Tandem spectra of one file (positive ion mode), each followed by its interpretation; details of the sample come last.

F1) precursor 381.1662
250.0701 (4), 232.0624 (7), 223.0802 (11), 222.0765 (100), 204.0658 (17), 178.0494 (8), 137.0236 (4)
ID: Ion C18H25N2O7+, likely [M+H]+ of C18H24N2O7; structure open. Class: Carboxylic acids and derivatives. Elutes at 3.2 min.
Peaks: 204.0658: C11H10NO3+; 222.0765: C11H12NO4+; 232.0624: C12H10NO4+

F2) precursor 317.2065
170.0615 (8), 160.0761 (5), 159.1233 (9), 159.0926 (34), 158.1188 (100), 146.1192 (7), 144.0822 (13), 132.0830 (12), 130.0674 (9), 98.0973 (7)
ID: Ion C15H29N2O5+, likely [M+H]+ of C15H28N2O5; structure open. Elutes at 3.1 min.
Peaks: 98.0973: C6H12N+; 144.0822: C10H10N+; 146.1192: C7H16NO2+; 158.1188: C8H16NO2+; 159.0926: C10H11N2+; 160.0761: C10H10NO+; 170.0615: C11H8NO+

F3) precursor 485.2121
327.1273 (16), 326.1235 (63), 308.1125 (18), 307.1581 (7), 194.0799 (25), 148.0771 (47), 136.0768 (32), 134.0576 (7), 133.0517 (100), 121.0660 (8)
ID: Fragments with one fitting formula: 136.0768 C8H10NO+, 121.0660 C8H9O+. Elutes at 2.9 min.

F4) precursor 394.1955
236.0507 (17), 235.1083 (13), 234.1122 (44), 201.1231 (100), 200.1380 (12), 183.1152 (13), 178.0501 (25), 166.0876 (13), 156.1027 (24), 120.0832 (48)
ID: Tentatively Glu-Val-Phe, CC(C)C(NC(=O)C(N)CCC(=O)O)C(=O)NC(Cc1ccccc1)C(=O)O or a related isomer (C19H27N3O6, [M+H]+). Elutes at 3.1 min.
Peaks: 156.1027: C8H14NO2+; 166.0876: C9H12NO2+; 178.0501: C9H8NO3+; 201.1231: C9H17N2O3+; 234.1122: C13H16NO3+; 235.1083: C12H15N2O3+
Structure candidates for C19H27N3O6 [M+H]+, most likely first: Glu-Val-Phe, CC(C)C(NC(=O)C(N)CCC(=O)O)C(=O)NC(Cc1ccccc1)C(=O)O 14%; Asp-Leu-Phe, CC(C)CC(NC(=O)C(N)CC(=O)O)C(=O)NC(Cc1ccccc1)C(=O)O 5%; Asp-Ile-Phe, CCC(C)C(NC(=O)C(N)CC(=O)O)C(=O)NC(Cc1ccccc1)C(=O)O 4%; Leu-Asp-Phe, CC(C)CC(N)C(=O)NC(CC(=O)O)C(=O)NC(Cc1ccccc1)C(=O)O 3%; none of these 74%

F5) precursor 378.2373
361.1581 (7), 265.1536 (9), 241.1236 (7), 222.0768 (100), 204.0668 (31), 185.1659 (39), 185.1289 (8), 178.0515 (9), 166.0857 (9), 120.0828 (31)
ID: Ion C20H32N3O4+, likely [M+H]+ of C20H31N3O4; structure open. This scan alone may not settle the call. Elutes at 3.2 min.
Peaks: 178.0515: C9H8NO3+; 185.1289: C9H17N2O2+; 185.1659: C10H21N2O+; 204.0668: C11H10NO3+; 222.0768: C11H12NO4+

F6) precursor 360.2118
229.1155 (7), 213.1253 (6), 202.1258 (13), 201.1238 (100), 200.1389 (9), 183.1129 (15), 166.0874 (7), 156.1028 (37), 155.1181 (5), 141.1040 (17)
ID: Ion C16H30N3O6+, likely [M+H]+ of C16H29N3O6; structure open. Elutes at 2.9 min.
Peaks: 141.1040: C7H13N2O+; 155.1181: C8H15N2O+; 156.1028: C8H14NO2+; 166.0874: C9H12NO2+; 183.1129: C9H15N2O2+; 201.1238: C9H17N2O3+; 213.1253: C10H17N2O3+

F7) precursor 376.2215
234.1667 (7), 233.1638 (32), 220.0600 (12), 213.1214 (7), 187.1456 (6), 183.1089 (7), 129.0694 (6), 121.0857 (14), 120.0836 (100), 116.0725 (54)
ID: Best ion formula, uncertain: C20H30N3O4+. Much of the strong signal is not assigned to this ion. Elutes at 3.0 min.

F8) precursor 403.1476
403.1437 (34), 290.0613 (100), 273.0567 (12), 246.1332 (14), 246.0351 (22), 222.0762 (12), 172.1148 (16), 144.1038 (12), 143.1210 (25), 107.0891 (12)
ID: Best ion formula, uncertain: C18H24N2NaO7+. Another ion of the same compound would help confirm this. Elutes at 3.2 min.

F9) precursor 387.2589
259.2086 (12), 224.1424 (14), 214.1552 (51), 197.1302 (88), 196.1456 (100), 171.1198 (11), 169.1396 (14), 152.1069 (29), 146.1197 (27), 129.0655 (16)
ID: Best ion formula, uncertain: C18H35N4O5+. Elutes at 3.4 min.
Peaks: 129.0655: C5H9N2O2+; 152.1069: C9H14NO+; 196.1456: C10H18N3O+; 197.1302: C10H17N2O2+; 214.1552: C10H20N3O2+; 224.1424: C13H20O3+•

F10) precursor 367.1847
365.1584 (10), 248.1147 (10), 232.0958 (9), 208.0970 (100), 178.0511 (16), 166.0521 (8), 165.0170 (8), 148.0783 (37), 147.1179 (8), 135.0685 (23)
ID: Best ion formula, uncertain: C18H27N2O6+. Elutes at 3.0 min.
Peaks: 135.0685: C8H9NO+•; 147.1179: C11H15+; 178.0511: C9H8NO3+; 208.0970: C11H14NO3+; 248.1147: C10H18NO6+

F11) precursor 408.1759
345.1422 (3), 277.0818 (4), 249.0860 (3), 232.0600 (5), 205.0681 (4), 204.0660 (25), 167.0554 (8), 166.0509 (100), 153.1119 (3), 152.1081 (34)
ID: Best ion formula, uncertain: C19H26N3O7+. Elutes at 3.1 min.
Peaks: 152.1081: C9H14NO+; 166.0509: C8H8NO3+; 204.0660: C11H10NO3+

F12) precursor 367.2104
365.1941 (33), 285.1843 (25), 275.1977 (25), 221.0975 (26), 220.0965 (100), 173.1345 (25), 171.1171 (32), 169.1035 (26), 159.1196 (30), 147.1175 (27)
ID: Ion C20H31O6+, likely [M+H]+ of C20H30O6; structure open. Elutes at 3.3 min.

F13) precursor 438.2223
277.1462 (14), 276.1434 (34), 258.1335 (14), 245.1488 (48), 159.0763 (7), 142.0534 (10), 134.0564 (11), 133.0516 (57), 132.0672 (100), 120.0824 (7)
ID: Ion C21H32N3O7+, likely [M+H]+ of C21H31N3O7; structure open. Elutes at 3.1 min.

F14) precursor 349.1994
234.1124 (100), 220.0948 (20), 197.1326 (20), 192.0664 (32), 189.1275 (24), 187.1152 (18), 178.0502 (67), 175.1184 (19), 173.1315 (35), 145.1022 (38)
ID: Ion C20H29O5+, likely [M+H]+ of C20H28O5; structure open. Much of the strong signal is not assigned to this ion. Elutes at 3.4 min.

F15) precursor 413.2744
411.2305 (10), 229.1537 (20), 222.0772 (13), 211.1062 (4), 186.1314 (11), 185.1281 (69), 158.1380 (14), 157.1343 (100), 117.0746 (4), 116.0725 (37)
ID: Best ion formula, uncertain: C20H37N4O5+. This scan alone may not settle the call. Elutes at 3.1 min.

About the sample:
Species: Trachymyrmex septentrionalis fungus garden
Instrument: maXis
Study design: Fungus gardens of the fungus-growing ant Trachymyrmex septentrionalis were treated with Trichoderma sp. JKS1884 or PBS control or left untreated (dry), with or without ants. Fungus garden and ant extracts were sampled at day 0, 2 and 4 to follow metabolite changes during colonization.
This injection: material: fungus garden; treatment: untreated (dry); extract: dichloromethane:methanol 2:1; time: day 0
Data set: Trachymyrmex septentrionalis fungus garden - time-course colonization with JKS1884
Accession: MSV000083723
